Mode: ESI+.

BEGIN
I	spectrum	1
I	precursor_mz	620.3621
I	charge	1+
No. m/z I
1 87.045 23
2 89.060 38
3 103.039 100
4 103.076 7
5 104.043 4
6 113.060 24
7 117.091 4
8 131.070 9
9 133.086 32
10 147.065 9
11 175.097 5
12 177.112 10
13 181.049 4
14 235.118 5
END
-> Tentative composition C30H54NO12+. Retention 164 s.
Annotated peaks: 235.118 C10H19O6+; 181.049 C9H9O4+; 177.112 C8H17O4+; 175.097 C8H15O4+; 147.065 C6H11O4+; 131.070 C6H11O3+; 113.060 C6H9O2+; 103.076 C5H11O2+; 103.039 C4H7O3+; 89.060 C4H9O2+; 87.045 C4H7O2+

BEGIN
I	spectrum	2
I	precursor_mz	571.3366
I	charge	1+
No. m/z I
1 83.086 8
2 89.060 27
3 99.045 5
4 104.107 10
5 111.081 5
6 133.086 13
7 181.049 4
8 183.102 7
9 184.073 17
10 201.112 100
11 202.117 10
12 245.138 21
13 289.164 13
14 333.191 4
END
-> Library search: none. Ranked ion formulas (unconfirmed): C32H47N2O7+ 0.18. Small ions: 111.081 C7H11O+, 104.107 C5H14NO+, 89.060 C4H9O2+, 83.086 C6H11+. Retention 195 s.

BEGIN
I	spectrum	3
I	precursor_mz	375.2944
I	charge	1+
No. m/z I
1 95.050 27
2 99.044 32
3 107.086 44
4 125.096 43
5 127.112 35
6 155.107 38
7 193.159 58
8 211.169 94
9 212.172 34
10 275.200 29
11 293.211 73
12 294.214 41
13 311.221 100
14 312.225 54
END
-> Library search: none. No formula scored well. Small ions: 127.112 C8H15O+, 125.096 C8H13O+, 107.086 C8H11+, 99.044 C5H7O2+, 95.050 C6H7O+. Retention 205 s.

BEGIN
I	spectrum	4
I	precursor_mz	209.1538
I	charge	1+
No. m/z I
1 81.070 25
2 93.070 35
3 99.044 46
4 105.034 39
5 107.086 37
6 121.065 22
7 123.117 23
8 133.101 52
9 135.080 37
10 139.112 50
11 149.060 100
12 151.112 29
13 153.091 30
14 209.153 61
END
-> C13H21O2+; most likely C13H20O2 as [M+H]+. No structure assigned. Retention 200 s.
Possible structures for C13H20O2 [M+H]+ (probability): 0.17 CC(=O)C=CC12OC1(C)CCCC2(C)C; 0.12 hydroxy-beta-ionone, CC(=O)C=CC1=C(C)CC(O)CC1(C)C; 0.71 other
Annotated peaks: 209.153 C13H21O2+ precursor; 153.091 C9H13O2+ loss of C4H8; 151.112 C10H15O+ loss of C3H6O; 139.112 C9H15O+ loss of C4H6O; 135.080 C9H11O+ loss of C4H10O; 123.117 C9H15+ loss of C4H6O2; 121.065 C8H9O+ loss of C5H12O; 107.086 C8H11+; 105.034 C7H5O+; 99.044 C5H7O2+; 93.070 C7H9+; 81.070 C6H9+

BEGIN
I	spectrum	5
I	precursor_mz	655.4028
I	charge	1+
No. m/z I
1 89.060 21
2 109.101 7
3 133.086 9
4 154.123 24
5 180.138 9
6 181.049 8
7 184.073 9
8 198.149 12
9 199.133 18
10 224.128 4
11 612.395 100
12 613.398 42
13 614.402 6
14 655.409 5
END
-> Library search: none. No formula scored well. Small ions: 109.101 C8H13+, 89.060 C4H9O2+. Retention 186 s.

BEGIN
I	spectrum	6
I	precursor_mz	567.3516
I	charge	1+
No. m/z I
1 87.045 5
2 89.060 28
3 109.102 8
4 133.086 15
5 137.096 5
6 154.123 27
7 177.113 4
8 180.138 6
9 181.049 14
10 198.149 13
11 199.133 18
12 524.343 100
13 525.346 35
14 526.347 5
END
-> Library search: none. No formula scored well. Small ions: 154.123 C9H16NO+, 137.096 C9H13O+, 109.102 C8H13+, 89.060 C4H9O2+, 87.045 C4H7O2+. Retention 181 s.

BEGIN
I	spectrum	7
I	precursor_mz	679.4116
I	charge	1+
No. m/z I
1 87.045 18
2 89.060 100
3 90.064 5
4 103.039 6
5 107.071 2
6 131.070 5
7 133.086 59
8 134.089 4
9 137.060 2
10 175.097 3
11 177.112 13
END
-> [M+H]+ of C30H62O16, probably HO-PEG15-OH, OCCOCCOCCOCCOCCOCCOCCOCCOCCOCCOCCOCCOCCOCCOCCO. Class: Organooxygen compounds. Retention 160 s.
Possible structures for C30H62O16 [M+H]+ (probability): 0.86 HO-PEG15-OH, OCCOCCOCCOCCOCCOCCOCCOCCOCCOCCOCCOCCOCCOCCOCCO; 0.14 other
Annotated peaks: 177.112 C8H17O4+ (piece *CCOCCOCCOCCO); 131.070 C6H11O3+; 103.039 C4H7O3+; 89.060 C4H9O2+ (piece *CCOCCO); 87.045 C4H7O2+

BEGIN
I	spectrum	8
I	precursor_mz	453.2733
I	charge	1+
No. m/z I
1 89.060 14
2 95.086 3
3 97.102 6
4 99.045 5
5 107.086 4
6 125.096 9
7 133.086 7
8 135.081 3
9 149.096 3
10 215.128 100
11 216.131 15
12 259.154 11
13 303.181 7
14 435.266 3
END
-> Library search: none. No formula scored well. Small ions: 125.096 C8H13O+, 97.102 C7H13+, 89.060 C4H9O2+. Retention 203 s.

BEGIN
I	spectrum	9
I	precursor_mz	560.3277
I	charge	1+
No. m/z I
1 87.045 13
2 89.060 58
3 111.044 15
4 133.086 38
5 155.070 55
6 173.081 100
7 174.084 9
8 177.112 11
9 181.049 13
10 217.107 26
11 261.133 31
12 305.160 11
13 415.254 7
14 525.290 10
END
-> [M+NH4]+ of C24H46O13; a weak lead is O=C(O)CCCCC(=O)OCCOCCOCCOCCOCCOCCOCCOCCOCCO or something close to it. Retention 169 s.
Possible structures for C24H46O13 [M+NH4]+ (probability): 0.41 O=C(O)CCCCC(=O)OCCOCCOCCOCCOCCOCCOCCOCCOCCO; 0.59 other
Annotated peaks: 525.290 C24H45O12+ loss of H2O + NH3; 415.254 C18H39O10+; 305.160 C14H25O7+; 261.133 C12H21O6+; 217.107 C10H17O5+; 181.049 C9H9O4+; 177.112 C8H17O4+; 173.081 C8H13O4+; 155.070 C8H11O3+; 111.044 C6H7O2+; 89.060 C4H9O2+; 87.045 C4H7O2+

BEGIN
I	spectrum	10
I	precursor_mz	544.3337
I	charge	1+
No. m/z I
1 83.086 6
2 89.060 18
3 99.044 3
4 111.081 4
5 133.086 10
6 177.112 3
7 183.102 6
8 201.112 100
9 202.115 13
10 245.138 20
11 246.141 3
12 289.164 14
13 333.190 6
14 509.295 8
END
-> Tentatively O=C(CCCCCCC(=O)OCCOCCOCCOCCO)OCCOCCOCCOCCO (C24H46O12, [M+NH4]+). Class: Fatty Acyls. Retention 193 s.
Possible structures for C24H46O12 [M+NH4]+ (probability): 0.62 O=C(CCCCCCC(=O)OCCOCCOCCOCCO)OCCOCCOCCOCCO; 0.38 other
Annotated peaks: 509.295 C24H45O11+ loss of H2O + NH3; 289.164 C14H25O6+; 245.138 C12H21O5+; 201.112 C10H17O4+; 183.102 C10H15O3+; 89.060 C4H9O2+; 83.086 C6H11+

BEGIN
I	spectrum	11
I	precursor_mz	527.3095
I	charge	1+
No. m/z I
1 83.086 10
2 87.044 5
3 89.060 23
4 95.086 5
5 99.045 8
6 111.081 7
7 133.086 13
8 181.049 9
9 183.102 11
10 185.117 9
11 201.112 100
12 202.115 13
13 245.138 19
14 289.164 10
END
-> [M+H]+ of C24H46O12, probably O=C(CCCCCCC(=O)OCCOCCOCCOCCO)OCCOCCOCCOCCO. Retention 193 s.
Possible structures for C24H46O12 [M+H]+ (probability): 0.71 O=C(CCCCCCC(=O)OCCOCCOCCOCCO)OCCOCCOCCOCCO; 0.29 other
Annotated peaks: 289.164 C14H25O6+; 245.138 C12H21O5+; 201.112 C10H17O4+; 185.117 C10H17O3+; 183.102 C10H15O3+; 181.049 C9H9O4+; 111.081 C7H11O+; 99.045 C5H7O2+; 95.086 C7H11+; 89.060 C4H9O2+ (piece *CCOCCO); 87.044 C4H7O2+; 83.086 C6H11+

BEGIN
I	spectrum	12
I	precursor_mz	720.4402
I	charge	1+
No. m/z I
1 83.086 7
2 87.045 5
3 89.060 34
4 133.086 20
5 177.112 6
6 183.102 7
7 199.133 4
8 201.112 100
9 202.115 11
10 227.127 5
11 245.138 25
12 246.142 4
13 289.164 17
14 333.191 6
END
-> C32H66NO16+; most likely C32H62O16 as [M+NH4]+. No structure assigned. Retention 201 s.
Possible structures for C32H62O16 [M+NH4]+ (probability): 0.08 O=C(CCCCCCC(=O)OCCOCCOCCOCCOCCOCCO)OCCOCCOCCOCCOCCOCCO (in silico); 0.08 O=C(O)CCCCCCC(=O)OCCOCCOCCOCCOCCOCCOCCOCCOCCOCCOCCOCCO (in silico); 0.84 other
Annotated peaks: 333.191 C16H29O7+; 289.164 C14H25O6+; 245.138 C12H21O5+; 227.127 C12H19O4+; 201.112 C10H17O4+; 199.133 C11H19O3+; 183.102 C10H15O3+; 177.112 C8H17O4+; 89.060 C4H9O2+; 87.045 C4H7O2+; 83.086 C6H11+

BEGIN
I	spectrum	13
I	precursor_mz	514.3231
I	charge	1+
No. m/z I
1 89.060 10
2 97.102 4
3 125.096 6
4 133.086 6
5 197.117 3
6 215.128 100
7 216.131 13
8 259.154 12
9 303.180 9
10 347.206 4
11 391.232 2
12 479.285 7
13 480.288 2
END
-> C23H48NO11+; most likely C23H44O11 as [M+NH4]+. No structure assigned. Retention 205 s.
Possible structures for C23H44O11 [M+NH4]+ (probability): 0.15 O=C(O)CCCCCCCC(=O)OCCOCCOCCOCCOCCOCCOCCO (in silico); 0.07 O=C(CCCCCCCC(=O)OCCOCCOCCOCCO)OCCOCCOCCO (in silico); 0.78 other
Annotated peaks: 479.285 C23H43O10+ loss of H2O + NH3; 259.154 C13H23O5+; 215.128 C11H19O4+; 125.096 C8H13O+; 89.060 C4H9O2+

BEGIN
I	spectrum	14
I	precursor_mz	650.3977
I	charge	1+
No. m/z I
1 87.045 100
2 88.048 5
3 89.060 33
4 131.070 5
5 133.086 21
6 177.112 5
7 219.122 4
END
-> [M+NH4]+ of C28H56O15, probably CC(=O)OCCOCCOCCOCCOCCOCCOCCOCCOCCOCCOCCOCCOCCO. Class: Carboxylic acids and derivatives. Retention 172 s.
Possible structures for C28H56O15 [M+NH4]+ (probability): 0.75 CC(=O)OCCOCCOCCOCCOCCOCCOCCOCCOCCOCCOCCOCCOCCO; 0.25 other
Annotated peaks: 177.112 C8H17O4+; 131.070 C6H11O3+; 89.060 C4H9O2+; 87.045 C4H7O2+

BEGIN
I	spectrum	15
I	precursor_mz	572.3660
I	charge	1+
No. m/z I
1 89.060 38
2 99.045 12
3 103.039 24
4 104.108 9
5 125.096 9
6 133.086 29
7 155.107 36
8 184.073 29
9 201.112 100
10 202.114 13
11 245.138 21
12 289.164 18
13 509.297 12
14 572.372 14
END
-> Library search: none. No formula scored well. Small ions: 125.096 C8H13O+, 104.108 C5H14NO+, 103.039 C4H7O3+, 99.045 C5H7O2+, 89.060 C4H9O2+. Retention 192 s.

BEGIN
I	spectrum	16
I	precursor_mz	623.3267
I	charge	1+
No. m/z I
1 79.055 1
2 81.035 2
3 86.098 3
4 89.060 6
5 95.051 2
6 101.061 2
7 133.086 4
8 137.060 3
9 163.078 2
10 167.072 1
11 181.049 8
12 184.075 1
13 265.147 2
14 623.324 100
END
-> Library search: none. No formula scored well. Small ions: 89.060 C4H9O2+. Retention 184 s.

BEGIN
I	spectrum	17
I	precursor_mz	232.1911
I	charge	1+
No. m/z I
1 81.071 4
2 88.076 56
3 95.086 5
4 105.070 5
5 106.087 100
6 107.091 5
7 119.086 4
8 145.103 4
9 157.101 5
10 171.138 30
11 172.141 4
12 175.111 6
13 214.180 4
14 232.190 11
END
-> [M+H]+ of C12H25NO3, probably N,N-bis(2-hydroxyethyl)octanamide, CCCCCCCC(=O)N(CCO)CCO. Class: Fatty Acyls. Retention 202 s.
Possible structures for C12H25NO3 [M+H]+ (probability): 0.76 N,N-bis(2-hydroxyethyl)octanamide, CCCCCCCC(=O)N(CCO)CCO; 0.24 other
Annotated peaks: 232.190 C12H26NO3+ precursor; 214.180 C12H24NO2+ loss of H2O; 171.138 C10H19O2+ loss of C2H7NO; 106.087 C4H12NO2+ (piece *N(CCO)CCO); 105.070 C8H9+; 95.086 C7H11+; 88.076 C4H10NO+

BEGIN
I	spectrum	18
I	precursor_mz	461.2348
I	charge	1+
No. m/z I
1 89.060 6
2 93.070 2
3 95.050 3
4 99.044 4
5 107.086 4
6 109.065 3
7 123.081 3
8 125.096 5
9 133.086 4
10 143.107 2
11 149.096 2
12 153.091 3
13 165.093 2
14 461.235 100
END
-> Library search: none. No formula scored well. Small ions: 143.107 C8H15O2+, 125.096 C8H13O+, 123.081 C8H11O+, 109.065 C7H9O+, 107.086 C8H11+, 99.044 C5H7O2+, 95.050 C6H7O+, 93.070 C7H9+, 89.060 C4H9O2+. Retention 186 s.

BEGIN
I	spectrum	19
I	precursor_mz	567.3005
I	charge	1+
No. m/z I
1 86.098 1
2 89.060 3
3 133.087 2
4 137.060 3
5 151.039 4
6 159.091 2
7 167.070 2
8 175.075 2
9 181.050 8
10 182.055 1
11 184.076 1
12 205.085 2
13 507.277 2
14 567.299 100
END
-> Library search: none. No formula scored well. Small ions: 159.091 C10H11N2+, 89.060 C4H9O2+. Retention 166 s.

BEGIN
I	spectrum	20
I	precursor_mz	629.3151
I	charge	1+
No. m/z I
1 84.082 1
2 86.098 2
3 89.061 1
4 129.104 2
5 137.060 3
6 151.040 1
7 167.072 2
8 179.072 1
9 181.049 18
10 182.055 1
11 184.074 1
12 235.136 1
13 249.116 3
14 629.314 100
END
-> [M+K]+ of C26H54O14, probably HO-PEG13-OH, OCCOCCOCCOCCOCCOCCOCCOCCOCCOCCOCCOCCOCCO. Another ion of the same compound would help confirm this. Retention 152 s.
Annotated peaks: 629.314 C26H54KO14+ precursor; 181.049 C9H9O4+; 137.060 C8H9O2+

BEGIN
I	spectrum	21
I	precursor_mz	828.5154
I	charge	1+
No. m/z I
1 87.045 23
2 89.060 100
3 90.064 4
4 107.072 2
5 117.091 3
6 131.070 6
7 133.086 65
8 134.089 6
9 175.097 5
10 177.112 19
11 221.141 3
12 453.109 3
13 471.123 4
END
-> [M+NH4]+ of C36H74O19, probably OCCOCCOCCOCCOCCOCCOCCOCCOCCOCCOCCOCCOCCOCCOCCOCCOCCOCCO. Class: Organooxygen compounds. Retention 169 s.
Possible structures for C36H74O19 [M+NH4]+ (probability): 0.70 OCCOCCOCCOCCOCCOCCOCCOCCOCCOCCOCCOCCOCCOCCOCCOCCOCCOCCO; 0.30 other
Annotated peaks: 177.112 C8H17O4+ (piece *CCOCCOCCOCCO); 175.097 C8H15O4+; 131.070 C6H11O3+; 89.060 C4H9O2+ (piece *CCOCCO); 87.045 C4H7O2+

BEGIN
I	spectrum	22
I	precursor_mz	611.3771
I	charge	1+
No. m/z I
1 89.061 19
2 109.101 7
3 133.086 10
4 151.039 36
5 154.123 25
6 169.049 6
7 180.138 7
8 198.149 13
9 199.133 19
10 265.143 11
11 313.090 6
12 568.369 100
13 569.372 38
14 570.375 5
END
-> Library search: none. No formula scored well. Small ions: 109.101 C8H13+. Retention 184 s.

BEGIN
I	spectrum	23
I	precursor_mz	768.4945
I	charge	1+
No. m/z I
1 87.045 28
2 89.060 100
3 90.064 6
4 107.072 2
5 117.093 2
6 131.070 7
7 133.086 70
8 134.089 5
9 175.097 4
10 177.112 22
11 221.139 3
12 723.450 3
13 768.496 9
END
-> C34H74NO17+; most likely C34H70O17 as [M+NH4]+. No structure assigned. Retention 163 s.
Possible structures for C34H70O17 [M+NH4]+ (probability): 0.07 CCC(CO)(COCCOCCOCCOCCOCCOCCOCCO)COCCOCCOCCOCCOCCOCCOCCO (in silico); 0.04 CCC(COCCOCCOCCOCCO)(COCCOCCOCCOCCOCCO)COCCOCCOCCOCCOCCO (in silico); 0.89 other
Annotated peaks: 768.496 C34H74NO17+ precursor; 177.112 C8H17O4+; 175.097 C8H15O4+; 131.070 C6H11O3+; 89.060 C4H9O2+; 87.045 C4H7O2+

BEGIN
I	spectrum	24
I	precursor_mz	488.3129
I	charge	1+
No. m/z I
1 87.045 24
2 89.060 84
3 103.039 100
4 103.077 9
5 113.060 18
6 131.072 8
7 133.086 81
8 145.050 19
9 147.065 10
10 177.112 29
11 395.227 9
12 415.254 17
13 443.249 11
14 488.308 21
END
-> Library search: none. Ranked ion formulas (unconfirmed): C23H48NNaO6P+ 0.10. Small ions: 113.060 C6H9O2+, 103.039 C4H7O3+, 89.060 C4H9O2+, 87.045 C4H7O2+. Retention 148 s.

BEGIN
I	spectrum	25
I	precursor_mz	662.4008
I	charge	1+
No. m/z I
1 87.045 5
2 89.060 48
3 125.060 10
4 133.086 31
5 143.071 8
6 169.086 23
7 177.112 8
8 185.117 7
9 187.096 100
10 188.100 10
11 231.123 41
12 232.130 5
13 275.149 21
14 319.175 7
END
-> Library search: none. No formula scored well. Small ions: 143.071 C7H11O3+, 125.060 C7H9O2+, 89.060 C4H9O2+, 87.045 C4H7O2+. Retention 187 s.

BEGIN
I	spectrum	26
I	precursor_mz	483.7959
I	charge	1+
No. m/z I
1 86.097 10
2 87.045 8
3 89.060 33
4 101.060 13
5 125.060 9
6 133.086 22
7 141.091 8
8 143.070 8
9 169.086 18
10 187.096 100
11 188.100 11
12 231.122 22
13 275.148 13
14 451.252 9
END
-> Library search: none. No formula scored well. Small ions: 143.070 C7H11O3+, 125.060 C7H9O2+, 101.060 C5H9O2+, 89.060 C4H9O2+, 87.045 C4H7O2+, 86.097 C5H12N+. Retention 175 s.

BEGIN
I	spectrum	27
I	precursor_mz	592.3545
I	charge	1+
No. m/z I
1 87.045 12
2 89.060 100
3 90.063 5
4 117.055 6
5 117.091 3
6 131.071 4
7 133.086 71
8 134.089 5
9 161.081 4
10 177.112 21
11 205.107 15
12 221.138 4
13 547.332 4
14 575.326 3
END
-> C25H54NO14+; most likely C25H50O14 as [M+NH4]+. No structure assigned. Class: Carboxylic acids and derivatives. Retention 162 s.
Possible structures for C25H50O14 [M+NH4]+ (probability): 0.13 O=C(O)CCOCCOCCOCCOCCOCCOCCOCCOCCOCCOCCOCCO; 0.12 O=COCCOCCOCCOCCOCCOCCOCCOCCOCCOCCOCCOCCO (in silico); 0.09 COC(=O)COCCOCCOCCOCCOCCOCCOCCOCCOCCOCCOCCO; 0.66 other
Annotated peaks: 547.332 C24H51O13+ loss of CH3NO; 221.138 C10H21O5+; 205.107 C9H17O5+; 177.112 C8H17O4+; 131.071 C6H11O3+; 117.055 C5H9O3+; 89.060 C4H9O2+; 87.045 C4H7O2+

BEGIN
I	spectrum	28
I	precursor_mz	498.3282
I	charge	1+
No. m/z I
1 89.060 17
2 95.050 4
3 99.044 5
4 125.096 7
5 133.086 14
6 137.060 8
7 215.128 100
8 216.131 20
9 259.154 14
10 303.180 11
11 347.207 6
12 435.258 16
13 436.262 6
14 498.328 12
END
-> Tentative composition C23H48NO10+. Retention 202 s.
Annotated peaks: 498.328 C23H48NO10+ precursor; 435.258 C21H39O9+ loss of C2H9NO; 259.154 C13H23O5+; 215.128 C11H19O4+; 137.060 C8H9O2+; 125.096 C8H13O+; 99.044 C5H7O2+; 95.050 C6H7O+; 89.060 C4H9O2+

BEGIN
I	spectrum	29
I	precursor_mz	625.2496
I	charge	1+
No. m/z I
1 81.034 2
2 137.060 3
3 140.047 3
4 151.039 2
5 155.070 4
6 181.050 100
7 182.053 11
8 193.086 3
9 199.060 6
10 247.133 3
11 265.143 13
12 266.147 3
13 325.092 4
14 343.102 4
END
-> [M+H]+ of C30H40O14; a weak lead is COc1cc(C(=O)OCC2OC(OC3CC4(C)COC(C)(C3)C4(O)C=CC(C)=CC(=O)O)C(O)C(O)C2O)cc(OC)c1O or something close to it. Class: Tannins. Retention 180 s.
Possible structures for C30H40O14 [M+H]+ (probability): 0.64 COc1cc(C(=O)OCC2OC(OC3CC4(C)COC(C)(C3)C4(O)C=CC(C)=CC(=O)O)C(O)C(O)C2O)cc(OC)c1O; 0.36 other
Annotated peaks: 343.102 C15H19O9+; 265.143 C15H21O4+; 199.060 C9H11O5+; 181.050 C9H9O4+

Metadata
Organism or sample type: Homo sapiens
Acquired on: Q Exactive
Preparation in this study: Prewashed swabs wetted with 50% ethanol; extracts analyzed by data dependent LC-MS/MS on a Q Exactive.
Material: skin and surface swab
Extract: 50% ethanol swab
Study: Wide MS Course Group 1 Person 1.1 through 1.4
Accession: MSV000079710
